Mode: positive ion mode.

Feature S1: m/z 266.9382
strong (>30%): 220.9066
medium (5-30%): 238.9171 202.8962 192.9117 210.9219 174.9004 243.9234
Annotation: Likely inorganic or metal-containing ion. (p = 0.80). It comes off at 468 s.

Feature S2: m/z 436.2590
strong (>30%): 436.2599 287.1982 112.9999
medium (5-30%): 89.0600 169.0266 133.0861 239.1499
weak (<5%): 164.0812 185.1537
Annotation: By mass alone: 133.0861 C6H13O3+, 89.0600 C4H9O2+. Possible markers: 133.0861 (polyethylene glycol unit), 89.0600 (polyethylene glycol unit). No formula scored well. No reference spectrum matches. It comes off at 465 s.

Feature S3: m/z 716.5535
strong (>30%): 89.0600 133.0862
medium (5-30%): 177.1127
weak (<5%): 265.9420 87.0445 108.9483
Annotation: C36H78NO12+; most likely C36H74O12 as [M+NH4]+. No structure assigned. Likely class: Organooxygen compounds. (p = 0.75). It comes off at 456 s.
Candidates for C36H74O12 [M+NH4]+, with the chance of each: CCCCCCCCCCCCCCOCCOCCOCCOCCOCCOCCOCCOCCOCCOCCOCCO: 0.46; not listed: 0.54
Fragment ions: m/z 87.0445 C4H7O2+; m/z 89.0600 C4H9O2+; m/z 133.0862 C6H13O3+; m/z 177.1127 C8H17O4+

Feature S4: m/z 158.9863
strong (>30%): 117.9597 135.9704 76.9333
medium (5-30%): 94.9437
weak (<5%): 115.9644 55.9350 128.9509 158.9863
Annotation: Likely inorganic or metal-containing ion. (p = 0.80). It comes off at 461 s.

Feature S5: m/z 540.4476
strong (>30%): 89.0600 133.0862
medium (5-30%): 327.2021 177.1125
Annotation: [M+NH4]+ of C28H58O8; a weak lead is CCCCCCCCCCCCCCOCCOCCOCCOCCOCCOCCOCCO or something close to it. Likely class: Organooxygen compounds. (p = 0.61). It comes off at 462 s.
Candidates for C28H58O8 [M+NH4]+, with the chance of each: CCCCCCCCCCCCCCOCCOCCOCCOCCOCCOCCOCCO: 0.61; not listed: 0.39
Fragment ions: m/z 327.2021 C14H31O8+

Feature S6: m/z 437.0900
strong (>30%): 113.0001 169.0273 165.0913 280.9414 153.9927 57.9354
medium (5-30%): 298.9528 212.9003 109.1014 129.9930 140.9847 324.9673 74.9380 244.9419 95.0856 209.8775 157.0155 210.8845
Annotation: By mass alone: 109.1014 C8H13+, 95.0856 C7H11+. No formula scored well. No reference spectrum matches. It comes off at 472 s.

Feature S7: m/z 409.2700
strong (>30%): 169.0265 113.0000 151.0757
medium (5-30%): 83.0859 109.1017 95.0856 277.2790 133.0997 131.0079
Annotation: By mass alone: 109.1017 C8H13+, 95.0856 C7H11+, 83.0859 C6H11+. No formula scored well. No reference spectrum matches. It comes off at 474 s.

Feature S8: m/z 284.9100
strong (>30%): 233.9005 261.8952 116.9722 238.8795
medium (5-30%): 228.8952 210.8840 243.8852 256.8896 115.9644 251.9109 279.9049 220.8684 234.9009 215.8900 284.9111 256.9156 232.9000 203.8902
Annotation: Likely inorganic or metal-containing ion. (p = 0.80). It comes off at 459 s.

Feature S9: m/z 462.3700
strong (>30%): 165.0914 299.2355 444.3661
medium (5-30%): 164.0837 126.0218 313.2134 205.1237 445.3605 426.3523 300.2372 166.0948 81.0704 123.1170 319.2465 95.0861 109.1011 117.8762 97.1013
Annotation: By mass alone: 123.1170 C9H15+, 109.1011 C8H13+, 97.1013 C7H13+, 95.0861 C7H11+, 81.0704 C6H9+. No formula scored well. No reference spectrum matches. It comes off at 470 s.

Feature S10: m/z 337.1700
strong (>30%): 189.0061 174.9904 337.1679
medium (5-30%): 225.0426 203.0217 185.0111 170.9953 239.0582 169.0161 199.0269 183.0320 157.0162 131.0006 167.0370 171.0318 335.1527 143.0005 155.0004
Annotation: Probably not a sample metabolite as such: nickel adduct ion, NiC15H35O2S+. (p = 0.66). It comes off at 470 s.

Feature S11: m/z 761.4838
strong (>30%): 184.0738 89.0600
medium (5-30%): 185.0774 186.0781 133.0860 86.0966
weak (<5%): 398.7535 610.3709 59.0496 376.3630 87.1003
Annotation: By mass alone: 89.0600 C4H9O2+, 86.0966 C5H12N+. Possible markers: 89.0600 (polyethylene glycol unit). No formula scored well. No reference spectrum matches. It comes off at 455 s.

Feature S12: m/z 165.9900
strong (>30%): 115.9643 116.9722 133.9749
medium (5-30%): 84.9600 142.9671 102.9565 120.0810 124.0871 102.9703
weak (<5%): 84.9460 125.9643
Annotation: Likely inorganic or metal-containing ion. (p = 0.80). It comes off at 456 s.

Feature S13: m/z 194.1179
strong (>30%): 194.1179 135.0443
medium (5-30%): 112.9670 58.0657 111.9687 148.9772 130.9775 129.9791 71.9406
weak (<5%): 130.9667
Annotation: C11H16NO2+; most likely C11H16NO2 as [M]+. No structure assigned. (p = 0.74). It comes off at 457 s.
Candidates for C11H16NO2 [M]+, with the chance of each: (4-carboxyphenyl)methyl-trimethylazanium, C[N+](C)(C)Cc1ccc(C(=O)O)cc1: 0.40; not listed: 0.60
Fragment ions: m/z 58.0657 C3H8N+; m/z 135.0443 C8H7O2+ (C3H9N lost); m/z 194.1179 C11H16NO2+ (precursor)

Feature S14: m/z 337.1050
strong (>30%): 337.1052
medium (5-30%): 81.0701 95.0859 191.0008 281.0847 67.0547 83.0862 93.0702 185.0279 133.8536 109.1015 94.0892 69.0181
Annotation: C18H18NaO5+; most likely C18H18O5 as [M+Na]+. No structure assigned. (p = 0.71). It comes off at 460 s.
Candidates for C18H18O5 [M+Na]+, with the chance of each: COc1cc(O)c(C(=O)C=Cc2ccccc2OC)c(OC)c1: 0.04; COc1cccc(C=CC(=O)c2c(O)cccc2OC)c1OC: 0.04; 2'-Hydroxy-2,3,5'-trimethoxychalcone, COc1ccc(O)c(C(=O)C=Cc2cccc(OC)c2OC)c1: 0.04; not listed: 0.88
Fragment ions: m/z 67.0547 C5H7+; m/z 81.0701 C6H9+; m/z 83.0862 C6H11+; m/z 93.0702 C7H9+; m/z 95.0859 C7H11+; m/z 109.1015 C8H13+; m/z 337.1052 C18H18NaO5+ (precursor)

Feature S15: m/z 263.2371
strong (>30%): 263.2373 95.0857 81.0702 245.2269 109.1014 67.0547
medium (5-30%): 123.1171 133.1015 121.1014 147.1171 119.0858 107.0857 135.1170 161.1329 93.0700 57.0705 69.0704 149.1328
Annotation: Ion formula C18H31O+; adduct and structure open. Likely class: Fatty Acyls. (p = 1.00). It comes off at 470 s.
Fragment ions: m/z 57.0705 C4H9+; m/z 67.0547 C5H7+; m/z 69.0704 C5H9+; m/z 81.0702 C6H9+; m/z 93.0700 C7H9+; m/z 95.0857 C7H11+; m/z 107.0857 C8H11+; m/z 109.1014 C8H13+; m/z 119.0858 C9H11+; m/z 121.1014 C9H13+; m/z 123.1171 C9H15+; m/z 133.1015 C10H13+; m/z 135.1170 C10H15+; m/z 147.1171 C11H15+; m/z 149.1328 C11H17+; m/z 161.1329 C12H17+; m/z 245.2269 C18H29+ (H2O lost); m/z 263.2373 C18H31O+ (precursor)

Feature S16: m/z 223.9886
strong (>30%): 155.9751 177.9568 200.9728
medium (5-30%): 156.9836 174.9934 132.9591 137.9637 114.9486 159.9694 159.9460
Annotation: Likely inorganic or metal-containing ion. (p = 0.80). It comes off at 471 s.

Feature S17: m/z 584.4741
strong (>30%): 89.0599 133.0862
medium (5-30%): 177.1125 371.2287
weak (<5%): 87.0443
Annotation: [M+NH4]+ of C30H62O9; a weak lead is CCCCCCCCCCCCCCOCCOCCOCCOCCOCCOCCOCCOCCO or something close to it. Likely class: Organooxygen compounds. (p = 0.60). It comes off at 461 s.
Candidates for C30H62O9 [M+NH4]+, with the chance of each: CCCCCCCCCCCCCCOCCOCCOCCOCCOCCOCCOCCOCCO: 0.60; not listed: 0.40
Fragment ions: m/z 87.0443 C4H7O2+; m/z 89.0599 C4H9O2+; m/z 133.0862 C6H13O3+; m/z 177.1125 C8H17O4+; m/z 371.2287 C16H35O9+

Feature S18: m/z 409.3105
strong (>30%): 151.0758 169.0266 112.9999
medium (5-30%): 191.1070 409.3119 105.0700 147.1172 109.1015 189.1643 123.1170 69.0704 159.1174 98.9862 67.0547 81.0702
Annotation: Best ion formula, uncertain: C28H41O2+. This spectrum alone may not be enough to confirm it. (p = 0.62). It comes off at 459 s.
Fragment ions: m/z 67.0547 C5H7+; m/z 69.0704 C5H9+; m/z 81.0702 C6H9+; m/z 105.0700 C8H9+; m/z 109.1015 C8H13+; m/z 123.1170 C9H15+; m/z 147.1172 C11H15+; m/z 151.0758 C9H11O2+; m/z 159.1174 C12H15+; m/z 189.1643 C14H21+; m/z 191.1070 C12H15O2+; m/z 409.3119 C28H41O2+ (precursor)

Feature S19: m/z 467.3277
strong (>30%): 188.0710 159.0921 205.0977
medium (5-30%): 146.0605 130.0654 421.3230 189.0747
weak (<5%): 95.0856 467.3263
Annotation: Tentatively the lipid FA 18:2 amide of tryptophan (C29H42N2O3, [M+H]+). (p = 0.70). It comes off at 457 s.
Fragment ions: m/z 95.0856 C7H11+; m/z 130.0654 C9H8N+; m/z 146.0605 C9H8NO+; m/z 159.0921 C10H11N2+; m/z 188.0710 C11H10NO2+; m/z 205.0977 C11H13N2O2+; m/z 421.3230 C28H41N2O+ (CH2O2 lost); m/z 467.3263 C29H43N2O3+ (precursor)

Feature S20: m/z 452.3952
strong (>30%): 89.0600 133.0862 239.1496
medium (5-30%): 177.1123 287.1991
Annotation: Likely CCCCCCCCCCCCCCOCCOCCOCCOCCOCCO or a close isomer (C24H50O6, [M+NH4]+). Likely class: Organooxygen compounds. (p = 0.74). It comes off at 466 s.
Candidates for C24H50O6 [M+NH4]+, with the chance of each: CCCCCCCCCCCCCCOCCOCCOCCOCCOCCO: 0.74; not listed: 0.26
Fragment ions: m/z 239.1496 C10H23O6+

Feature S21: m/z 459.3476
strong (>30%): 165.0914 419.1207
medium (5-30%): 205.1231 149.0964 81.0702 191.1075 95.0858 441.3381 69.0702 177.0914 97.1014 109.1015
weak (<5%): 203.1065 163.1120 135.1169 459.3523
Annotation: C29H47O4+; most likely C29H46O4 as [M+H]+. No structure assigned. Likely class: Prenol lipids. (p = 0.82). It comes off at 471 s.
Candidates for C29H46O4 [M+H]+, with the chance of each: CC(=CCCC(C)CCCC(C)CCCC1(C)CCc2c(C)c(O)c(C)c(C)c2O1)C(=O)O (in silico): 0.09; Cc1c(C)c2c(c(C=O)c1O)CCC(C)(C(=O)CCC(C)CCCC(C)CCCC(C)C)O2: 0.07; Cc1c(C)c2c(c(C)c1OCCCCC(=O)O)CCC(C)(C=CCC(C)CCCC(C)C)O2: 0.04; not listed: 0.80
Fragment ions: m/z 69.0702 C5H9+; m/z 81.0702 C6H9+; m/z 95.0858 C7H11+; m/z 97.1014 C7H13+; m/z 109.1015 C8H13+; m/z 135.1169 C10H15+; m/z 149.0964 C10H13O+; m/z 163.1120 C11H15O+; m/z 165.0914 C10H13O2+; m/z 177.0914 C11H13O2+; m/z 191.1075 C12H15O2+; m/z 203.1065 C13H15O2+; m/z 205.1231 C13H17O2+; m/z 441.3381 C29H45O3+ (H2O lost); m/z 459.3523 C29H47O4+ (precursor)

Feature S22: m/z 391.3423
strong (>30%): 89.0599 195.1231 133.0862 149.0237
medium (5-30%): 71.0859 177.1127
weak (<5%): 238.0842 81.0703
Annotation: Likely 2-[2-[2-(2-tetradecoxyethoxy)ethoxy]ethoxy]ethanol, CCCCCCCCCCCCCCOCCOCCOCCOCCO or a close isomer (C22H46O5, [M+H]+). Likely class: Organooxygen compounds. (p = 0.71). It comes off at 467 s.
Candidates for C22H46O5 [M+H]+, with the chance of each: 2-[2-[2-(2-tetradecoxyethoxy)ethoxy]ethoxy]ethanol, CCCCCCCCCCCCCCOCCOCCOCCOCCO: 0.71; not listed: 0.29
Fragment ions: m/z 71.0859 C5H11+; m/z 81.0703 C6H9+; m/z 195.1231 C8H19O5+

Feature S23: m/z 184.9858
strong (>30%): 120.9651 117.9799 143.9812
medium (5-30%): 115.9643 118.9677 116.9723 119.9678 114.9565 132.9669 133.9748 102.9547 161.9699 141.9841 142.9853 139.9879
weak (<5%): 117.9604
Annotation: Likely inorganic or metal-containing ion. (p = 0.80). It comes off at 461 s.

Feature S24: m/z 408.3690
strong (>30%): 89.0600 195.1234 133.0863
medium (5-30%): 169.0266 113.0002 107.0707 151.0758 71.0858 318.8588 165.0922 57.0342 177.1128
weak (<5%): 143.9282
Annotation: [M+NH4]+ of C22H46O5; a weak lead is 2-[2-[2-(2-tetradecoxyethoxy)ethoxy]ethoxy]ethanol, CCCCCCCCCCCCCCOCCOCCOCCOCCO or something close to it. Likely class: Organooxygen compounds. (p = 0.62). It comes off at 467 s.
Candidates for C22H46O5 [M+NH4]+, with the chance of each: 2-[2-[2-(2-tetradecoxyethoxy)ethoxy]ethoxy]ethanol, CCCCCCCCCCCCCCOCCOCCOCCOCCO: 0.62; not listed: 0.38
Fragment ions: m/z 57.0342 C3H5O+; m/z 71.0858 C5H11+; m/z 107.0707 C4H11O3+; m/z 195.1234 C8H19O5+

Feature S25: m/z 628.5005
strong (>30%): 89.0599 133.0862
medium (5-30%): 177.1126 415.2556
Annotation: [M+NH4]+ of C32H66O10; a weak lead is CCCCCCCCCCCCCCOCCOCCOCCOCCOCCOCCOCCOCCOCCO or something close to it. Likely class: Organooxygen compounds. (p = 0.66). It comes off at 460 s.
Candidates for C32H66O10 [M+NH4]+, with the chance of each: CCCCCCCCCCCCCCOCCOCCOCCOCCOCCOCCOCCOCCOCCO: 0.66; not listed: 0.34
Fragment ions: m/z 89.0599 C4H9O2+; m/z 133.0862 C6H13O3+; m/z 177.1126 C8H17O4+; m/z 415.2556 C18H39O10+

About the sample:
Sample origin: Mus musculus
MS platform: Q Exactive
Extract: methanol-water (1:1)
Method: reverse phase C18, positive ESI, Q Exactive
Data set: ABX 3D Mouse Plates 1-16
Repository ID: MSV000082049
